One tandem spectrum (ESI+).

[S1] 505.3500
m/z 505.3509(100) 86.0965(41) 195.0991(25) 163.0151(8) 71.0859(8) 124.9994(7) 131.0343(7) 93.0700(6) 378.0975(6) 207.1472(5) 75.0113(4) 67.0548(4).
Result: Fragments with one fitting formula: 93.0700 C7H9+, 86.0965 C5H12N+, 71.0859 C5H11+, 67.0548 C5H7+. RT = 510 s

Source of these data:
Organism or sample type: Mus musculus
MS platform: Q Exactive
Study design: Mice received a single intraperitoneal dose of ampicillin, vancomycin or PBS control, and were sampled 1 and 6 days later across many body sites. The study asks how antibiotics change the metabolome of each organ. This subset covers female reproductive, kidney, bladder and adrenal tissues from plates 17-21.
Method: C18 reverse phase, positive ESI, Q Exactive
Material: vagina
Sex: female
Extract: methanol-water (1:1)
Dataset: ABX 3D Mouse Plates 17-21
